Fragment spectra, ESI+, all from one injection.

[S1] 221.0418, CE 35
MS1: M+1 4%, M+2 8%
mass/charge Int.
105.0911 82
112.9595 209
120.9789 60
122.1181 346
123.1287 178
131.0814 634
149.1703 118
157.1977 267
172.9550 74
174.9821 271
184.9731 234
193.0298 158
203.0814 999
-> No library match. No formula scored well. Eluted at 12.3 min.

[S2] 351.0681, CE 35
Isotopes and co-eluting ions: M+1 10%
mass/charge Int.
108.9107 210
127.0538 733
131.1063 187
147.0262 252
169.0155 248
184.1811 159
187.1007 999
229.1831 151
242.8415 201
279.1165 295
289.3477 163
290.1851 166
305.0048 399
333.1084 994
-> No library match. No formula scored well. Eluted at 12.8 min.

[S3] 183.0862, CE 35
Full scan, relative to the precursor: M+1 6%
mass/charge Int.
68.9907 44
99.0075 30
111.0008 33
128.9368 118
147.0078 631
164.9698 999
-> Tentative composition C6H15O6+. Some main peaks are unassigned, so the spectrum may be mixed. Eluted at 13.2 min.

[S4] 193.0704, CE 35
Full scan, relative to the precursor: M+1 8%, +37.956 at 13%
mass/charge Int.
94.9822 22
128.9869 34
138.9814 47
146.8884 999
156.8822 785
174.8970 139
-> Tentative composition C7H13O6+. Some main peaks are unassigned, so the spectrum may be mixed. Eluted at 13.5 min.

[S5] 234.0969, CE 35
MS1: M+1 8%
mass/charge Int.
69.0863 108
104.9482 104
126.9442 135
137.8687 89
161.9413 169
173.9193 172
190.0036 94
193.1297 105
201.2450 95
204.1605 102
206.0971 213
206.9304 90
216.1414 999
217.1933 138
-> Tentative composition C9H16NO6+. Another ion of the same compound would help confirm this. Some main peaks are unassigned, so the spectrum may be mixed. Eluted at 13.6 min.

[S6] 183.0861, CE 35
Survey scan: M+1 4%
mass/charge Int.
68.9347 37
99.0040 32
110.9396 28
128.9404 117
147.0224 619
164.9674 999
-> Tentative composition C6H15O6+. Some main peaks are unassigned, so the spectrum may be mixed. Eluted at 14.2 min.

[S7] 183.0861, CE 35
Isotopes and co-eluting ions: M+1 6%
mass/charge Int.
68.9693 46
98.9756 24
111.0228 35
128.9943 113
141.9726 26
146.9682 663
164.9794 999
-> Tentative composition C6H15O6+. Some main peaks are unassigned, so the spectrum may be mixed. Eluted at 14.6 min.

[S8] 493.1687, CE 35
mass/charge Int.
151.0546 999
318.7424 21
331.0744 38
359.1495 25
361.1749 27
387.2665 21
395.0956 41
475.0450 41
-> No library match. Candidate ion formulas, none certain: C23H26N4NaO7+ 0.11. Eluted at 14.8 min.

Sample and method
Listed for the study as a whole: Petroselinum crispum, blank sample
Mass spectrometer: LTQ-FT (Thermo Fisher Scientific)
Sample metadata: organism: Petroselinum crispum; tissue: shoot; cultivar: Paramount; treatment: greenhouse grown, 15N labeled
Title: LC-MS analysis of parsley
